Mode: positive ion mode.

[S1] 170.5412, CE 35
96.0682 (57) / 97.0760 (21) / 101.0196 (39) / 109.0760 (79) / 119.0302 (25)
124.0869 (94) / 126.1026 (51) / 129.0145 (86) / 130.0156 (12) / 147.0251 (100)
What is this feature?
Formula: undetermined. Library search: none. tR 0.7 min.

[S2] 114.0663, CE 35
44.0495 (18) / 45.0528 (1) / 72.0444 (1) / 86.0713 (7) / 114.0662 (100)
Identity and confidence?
Neutral losses: CO to 86.0713. Fragments: 86.0713 C3H8N3+, 44.0495 C2H6N+. Ion C4H8N3O+, likely [M+H]+ of C4H7N3O; structure open. Estimated probability 0.90. tR 0.7 min.
Possible structures for C4H7N3O [M+H]+ (probability): Creatinine, Cn1cc(O)nc1N 0.34 | something else 0.66

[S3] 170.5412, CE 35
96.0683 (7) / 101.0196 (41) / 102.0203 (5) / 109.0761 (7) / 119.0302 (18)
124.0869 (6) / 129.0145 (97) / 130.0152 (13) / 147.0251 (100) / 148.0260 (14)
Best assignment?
Formula: undetermined. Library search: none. tR 0.7 min.

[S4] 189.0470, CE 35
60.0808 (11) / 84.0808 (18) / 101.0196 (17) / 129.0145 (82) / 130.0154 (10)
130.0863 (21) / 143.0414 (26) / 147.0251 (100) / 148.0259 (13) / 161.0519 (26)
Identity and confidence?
Reads as magnesium adduct ion (MgC3H9N4O4+). Estimated probability 0.70. tR 0.7 min.

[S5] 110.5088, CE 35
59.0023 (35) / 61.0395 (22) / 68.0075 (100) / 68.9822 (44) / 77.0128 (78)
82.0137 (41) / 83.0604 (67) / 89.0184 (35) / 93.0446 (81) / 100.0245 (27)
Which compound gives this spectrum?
Formula: undetermined. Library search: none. tR 0.7 min.

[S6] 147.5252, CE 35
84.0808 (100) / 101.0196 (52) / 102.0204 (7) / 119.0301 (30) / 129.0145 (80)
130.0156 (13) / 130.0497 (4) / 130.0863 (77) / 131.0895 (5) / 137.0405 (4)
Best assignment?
Formula: undetermined. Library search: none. tR 0.7 min.

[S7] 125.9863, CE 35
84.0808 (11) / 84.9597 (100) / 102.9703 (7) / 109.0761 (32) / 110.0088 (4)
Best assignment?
Likely inorganic or metal-containing ion. A better scan would help confirm this. Estimated probability 0.78. tR 0.7 min.

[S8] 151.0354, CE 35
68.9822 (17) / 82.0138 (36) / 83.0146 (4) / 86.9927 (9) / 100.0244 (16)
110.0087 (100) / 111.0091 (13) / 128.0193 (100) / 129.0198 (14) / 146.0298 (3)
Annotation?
Reads as magnesium adduct ion (MgC5H7N2O2+). A better scan would help confirm this. Estimated probability 0.77. tR 0.7 min.

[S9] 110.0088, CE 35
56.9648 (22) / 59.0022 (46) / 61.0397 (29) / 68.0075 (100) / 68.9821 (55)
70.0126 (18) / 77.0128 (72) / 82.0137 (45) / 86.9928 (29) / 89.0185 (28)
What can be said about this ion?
Neutral losses: CO to 82.0137. Formula: undetermined. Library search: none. tR 0.7 min.

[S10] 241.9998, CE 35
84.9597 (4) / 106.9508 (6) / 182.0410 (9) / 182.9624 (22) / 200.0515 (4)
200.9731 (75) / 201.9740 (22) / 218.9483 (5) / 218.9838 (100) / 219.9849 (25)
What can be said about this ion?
Likely inorganic or metal-containing ion. Estimated probability 0.80. tR 0.7 min.

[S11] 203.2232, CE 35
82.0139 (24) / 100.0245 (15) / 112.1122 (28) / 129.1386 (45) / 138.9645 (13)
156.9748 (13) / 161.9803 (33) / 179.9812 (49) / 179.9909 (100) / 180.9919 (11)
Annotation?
The ion is C10H27N4+. Some main peaks are unassigned, so the spectrum may be mixed. tR 0.7 min.

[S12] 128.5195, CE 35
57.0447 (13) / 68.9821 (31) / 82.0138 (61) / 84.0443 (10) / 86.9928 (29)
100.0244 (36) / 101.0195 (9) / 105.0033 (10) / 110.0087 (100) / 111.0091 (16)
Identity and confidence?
Formula: undetermined. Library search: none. tR 0.7 min.

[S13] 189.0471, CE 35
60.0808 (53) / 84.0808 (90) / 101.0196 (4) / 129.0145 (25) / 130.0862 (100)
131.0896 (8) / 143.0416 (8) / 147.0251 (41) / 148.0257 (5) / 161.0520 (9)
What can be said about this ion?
Reads as magnesium adduct ion (MgC3H9N4O4+). A better scan would help confirm this. Estimated probability 0.69. tR 0.7 min.

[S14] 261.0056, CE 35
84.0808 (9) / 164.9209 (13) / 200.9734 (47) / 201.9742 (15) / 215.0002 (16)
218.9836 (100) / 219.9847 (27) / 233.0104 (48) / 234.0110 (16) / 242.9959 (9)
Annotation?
Likely inorganic or metal-containing ion. A better scan would help confirm this. Estimated probability 0.78. tR 0.7 min.

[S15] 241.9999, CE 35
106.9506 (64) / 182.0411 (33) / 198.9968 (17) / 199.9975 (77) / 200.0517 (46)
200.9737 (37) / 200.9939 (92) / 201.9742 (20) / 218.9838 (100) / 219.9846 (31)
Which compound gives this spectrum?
Formula: undetermined. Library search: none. tR 0.7 min.

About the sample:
Acquired on: Thermo Orbitrap Exploris 480
Preparation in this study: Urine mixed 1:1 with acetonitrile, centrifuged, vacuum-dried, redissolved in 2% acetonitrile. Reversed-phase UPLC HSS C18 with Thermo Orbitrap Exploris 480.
Run details: run type: pooled QC; material: Urine; chromatography: Reversed phase; ACQUITY UPLC HSS C18 (100 x 2.1mm,1.8um)
Title: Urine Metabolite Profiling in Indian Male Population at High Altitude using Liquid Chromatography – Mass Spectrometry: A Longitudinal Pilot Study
